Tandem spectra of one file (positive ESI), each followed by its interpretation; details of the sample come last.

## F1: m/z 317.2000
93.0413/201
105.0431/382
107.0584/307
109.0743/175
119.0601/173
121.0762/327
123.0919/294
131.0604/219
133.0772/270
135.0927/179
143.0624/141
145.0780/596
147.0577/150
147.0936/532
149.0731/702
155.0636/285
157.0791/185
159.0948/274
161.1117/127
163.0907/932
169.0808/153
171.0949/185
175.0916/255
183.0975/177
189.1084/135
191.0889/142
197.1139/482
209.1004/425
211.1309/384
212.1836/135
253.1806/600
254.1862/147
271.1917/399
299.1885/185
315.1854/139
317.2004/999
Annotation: Losses from the precursor: H2O to 299.1885. Small ions: 131.0604 C8H7N2+, 123.0919 C7H11N2+, 121.0762 C7H9N2+, 119.0601 C7H7N2+. Formula: undetermined. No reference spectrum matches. Observed at 3.7 min.

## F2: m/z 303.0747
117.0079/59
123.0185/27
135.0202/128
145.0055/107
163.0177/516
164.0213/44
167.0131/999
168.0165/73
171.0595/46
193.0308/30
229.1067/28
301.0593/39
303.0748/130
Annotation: Ranked ion formulas (unconfirmed): C12H16ClN2O5+ 0.19. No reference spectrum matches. Observed at 3.7 min.

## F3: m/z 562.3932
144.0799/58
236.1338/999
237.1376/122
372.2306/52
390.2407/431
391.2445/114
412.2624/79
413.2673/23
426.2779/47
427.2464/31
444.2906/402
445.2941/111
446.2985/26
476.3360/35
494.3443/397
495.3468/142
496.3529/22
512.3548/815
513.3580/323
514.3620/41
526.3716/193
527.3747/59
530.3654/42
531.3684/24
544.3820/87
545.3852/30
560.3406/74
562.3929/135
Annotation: Losses from the precursor: 2 H2O to 526.3716. Small ions: 144.0799 C10H10N+. Formula: undetermined. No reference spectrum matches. Observed at 3.7 min.

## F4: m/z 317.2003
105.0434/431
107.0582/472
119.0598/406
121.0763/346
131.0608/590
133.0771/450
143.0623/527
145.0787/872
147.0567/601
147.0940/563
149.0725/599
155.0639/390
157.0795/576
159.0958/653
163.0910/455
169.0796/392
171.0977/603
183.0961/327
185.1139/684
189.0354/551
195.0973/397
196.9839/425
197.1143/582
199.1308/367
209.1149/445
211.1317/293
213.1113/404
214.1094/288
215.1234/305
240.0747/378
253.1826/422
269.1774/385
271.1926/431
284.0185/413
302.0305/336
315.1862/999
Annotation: Losses from the precursor: CH2O2 + H2O to 253.1826. Small ions: 131.0608 C8H7N2+, 121.0763 C7H9N2+, 119.0598 C7H7N2+. Formula: undetermined. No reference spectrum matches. Observed at 3.7 min.

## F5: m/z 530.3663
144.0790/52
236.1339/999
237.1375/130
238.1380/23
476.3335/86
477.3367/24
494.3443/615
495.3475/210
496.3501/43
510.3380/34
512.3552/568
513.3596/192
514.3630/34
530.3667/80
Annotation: Losses from the precursor: H2O to 512.3552, 2 H2O to 494.3443. Formula: undetermined. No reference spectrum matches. Observed at 3.8 min.

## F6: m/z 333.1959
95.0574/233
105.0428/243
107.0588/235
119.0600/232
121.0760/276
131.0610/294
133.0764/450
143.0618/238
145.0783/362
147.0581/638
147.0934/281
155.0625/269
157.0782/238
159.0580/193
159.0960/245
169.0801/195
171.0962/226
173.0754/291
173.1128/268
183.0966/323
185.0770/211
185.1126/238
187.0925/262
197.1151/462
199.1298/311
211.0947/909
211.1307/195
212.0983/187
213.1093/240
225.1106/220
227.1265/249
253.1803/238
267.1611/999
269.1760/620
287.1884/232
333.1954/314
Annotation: Small ions: 133.0764 C8H9N2+, 121.0760 C7H9N2+, 119.0600 C7H7N2+. Formula: undetermined. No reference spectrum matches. Observed at 3.8 min.

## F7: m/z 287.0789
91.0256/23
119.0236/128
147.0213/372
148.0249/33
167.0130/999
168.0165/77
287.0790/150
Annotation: Ranked ion formulas (unconfirmed): C11H16N2O5P+ 0.82. Top candidate: [M+H]+ of C11H15N2O5P. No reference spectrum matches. Observed at 3.8 min.

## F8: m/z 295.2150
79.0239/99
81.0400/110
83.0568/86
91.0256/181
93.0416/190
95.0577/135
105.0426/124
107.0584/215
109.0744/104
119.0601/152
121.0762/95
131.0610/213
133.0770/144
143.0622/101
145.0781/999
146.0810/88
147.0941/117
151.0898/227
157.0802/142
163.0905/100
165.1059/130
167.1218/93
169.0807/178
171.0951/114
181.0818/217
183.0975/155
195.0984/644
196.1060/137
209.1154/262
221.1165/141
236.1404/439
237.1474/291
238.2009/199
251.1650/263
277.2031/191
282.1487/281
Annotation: Losses from the precursor: H2O to 277.2031, C3H9N to 236.1404. Small ions: 121.0762 C7H9N2+, 119.0601 C7H7N2+. Formula: undetermined. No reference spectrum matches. Observed at 3.8 min.

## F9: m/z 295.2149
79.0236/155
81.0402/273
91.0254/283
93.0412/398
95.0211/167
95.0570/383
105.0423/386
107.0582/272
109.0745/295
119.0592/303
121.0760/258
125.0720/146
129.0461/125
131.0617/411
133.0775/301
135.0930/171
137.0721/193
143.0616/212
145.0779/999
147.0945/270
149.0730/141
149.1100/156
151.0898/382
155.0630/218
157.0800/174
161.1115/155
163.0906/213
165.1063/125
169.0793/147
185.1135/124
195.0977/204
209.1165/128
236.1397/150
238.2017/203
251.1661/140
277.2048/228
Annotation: Losses from the precursor: H2O to 277.2048, C3H9N to 236.1397. Small ions: 121.0760 C7H9N2+. Formula: undetermined. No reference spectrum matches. Observed at 3.8 min.

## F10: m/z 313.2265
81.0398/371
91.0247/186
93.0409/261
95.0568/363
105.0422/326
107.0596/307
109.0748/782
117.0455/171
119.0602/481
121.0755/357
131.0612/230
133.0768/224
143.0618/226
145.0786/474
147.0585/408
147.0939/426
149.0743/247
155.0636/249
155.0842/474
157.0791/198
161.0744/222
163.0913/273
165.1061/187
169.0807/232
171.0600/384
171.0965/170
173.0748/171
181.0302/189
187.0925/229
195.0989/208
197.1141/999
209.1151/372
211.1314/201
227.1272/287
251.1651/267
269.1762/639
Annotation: Small ions: 121.0755 C7H9N2+, 119.0602 C7H7N2+, 107.0596 C6H7N2+. Formula: undetermined. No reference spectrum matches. Observed at 3.9 min.

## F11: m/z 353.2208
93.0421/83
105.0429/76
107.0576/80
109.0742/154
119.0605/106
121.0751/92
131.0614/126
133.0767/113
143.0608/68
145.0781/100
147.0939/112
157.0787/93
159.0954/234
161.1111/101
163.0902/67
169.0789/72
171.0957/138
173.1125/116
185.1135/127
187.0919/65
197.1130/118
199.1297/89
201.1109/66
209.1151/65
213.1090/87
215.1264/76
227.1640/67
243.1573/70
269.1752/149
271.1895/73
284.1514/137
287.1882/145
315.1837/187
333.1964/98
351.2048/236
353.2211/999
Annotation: Tentative composition C20H30N2NaO2+. A better scan would help confirm this. Observed at 3.9 min.

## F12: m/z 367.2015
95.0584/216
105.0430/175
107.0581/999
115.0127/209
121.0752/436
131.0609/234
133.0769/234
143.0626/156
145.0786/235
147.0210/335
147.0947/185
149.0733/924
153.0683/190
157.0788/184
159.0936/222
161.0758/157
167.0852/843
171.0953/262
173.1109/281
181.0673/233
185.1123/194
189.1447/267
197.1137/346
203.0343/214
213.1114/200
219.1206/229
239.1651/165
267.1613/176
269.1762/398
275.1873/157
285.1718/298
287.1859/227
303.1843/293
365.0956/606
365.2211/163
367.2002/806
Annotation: Tentative composition C22H27N2O3+. Observed at 3.9 min.

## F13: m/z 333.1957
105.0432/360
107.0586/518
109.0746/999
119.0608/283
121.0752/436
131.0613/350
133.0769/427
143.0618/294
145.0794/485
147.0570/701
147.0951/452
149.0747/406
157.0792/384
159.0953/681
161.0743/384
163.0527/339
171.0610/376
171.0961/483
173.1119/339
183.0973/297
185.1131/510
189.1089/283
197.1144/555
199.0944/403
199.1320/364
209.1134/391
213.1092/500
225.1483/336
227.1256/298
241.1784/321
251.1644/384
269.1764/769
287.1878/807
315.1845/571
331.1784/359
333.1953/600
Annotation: Losses from the precursor: H2O to 315.1845. Small ions: 121.0752 C7H9N2+, 119.0608 C7H7N2+. Formula: undetermined. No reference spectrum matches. Observed at 3.9 min.

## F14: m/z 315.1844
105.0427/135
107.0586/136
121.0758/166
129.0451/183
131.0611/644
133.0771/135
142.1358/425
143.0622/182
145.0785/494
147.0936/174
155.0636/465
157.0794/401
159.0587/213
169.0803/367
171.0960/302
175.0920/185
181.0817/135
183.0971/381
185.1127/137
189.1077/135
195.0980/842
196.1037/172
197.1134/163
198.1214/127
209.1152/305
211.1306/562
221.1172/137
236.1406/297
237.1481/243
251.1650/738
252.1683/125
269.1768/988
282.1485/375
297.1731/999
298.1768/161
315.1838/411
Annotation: Losses from the precursor: H2O to 297.1731. Small ions: 129.0451 C8H5N2+, 121.0758 C7H9N2+. Formula: undetermined. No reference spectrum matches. Observed at 3.9 min.

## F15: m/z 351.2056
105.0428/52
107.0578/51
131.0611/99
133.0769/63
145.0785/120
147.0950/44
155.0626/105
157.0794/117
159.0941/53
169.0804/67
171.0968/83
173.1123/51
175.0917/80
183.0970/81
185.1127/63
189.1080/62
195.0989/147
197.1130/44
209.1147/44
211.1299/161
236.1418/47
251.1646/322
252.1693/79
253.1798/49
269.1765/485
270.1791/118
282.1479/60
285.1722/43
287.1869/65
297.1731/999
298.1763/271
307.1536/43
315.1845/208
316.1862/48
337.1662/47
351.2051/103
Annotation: Losses from the precursor: 2 H2O to 315.1845, 3 H2O to 297.1731. Ranked ion formulas (unconfirmed): C20H28N2NaO2+ 0.29. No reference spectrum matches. Observed at 3.9 min.

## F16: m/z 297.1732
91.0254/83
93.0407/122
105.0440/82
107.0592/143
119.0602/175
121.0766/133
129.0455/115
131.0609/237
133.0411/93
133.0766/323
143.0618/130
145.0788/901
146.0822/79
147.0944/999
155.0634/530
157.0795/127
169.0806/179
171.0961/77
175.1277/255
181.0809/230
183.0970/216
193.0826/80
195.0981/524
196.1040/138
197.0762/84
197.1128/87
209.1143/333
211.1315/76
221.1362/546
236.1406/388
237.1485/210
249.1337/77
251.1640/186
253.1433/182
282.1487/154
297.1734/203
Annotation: Small ions: 131.0609 C8H7N2+, 119.0602 C7H7N2+, 105.0440 C6H5N2+. Formula: undetermined. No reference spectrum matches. Observed at 3.9 min.

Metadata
Organism: Cortinarius collinitus
Acquired on: impact HD
Setting: wild collected, mushroom festival, rural
Extract: methanol
Material: mushroom fruiting body tissue
Data set: Mount Pisgah Mushrooms 2019 Samples
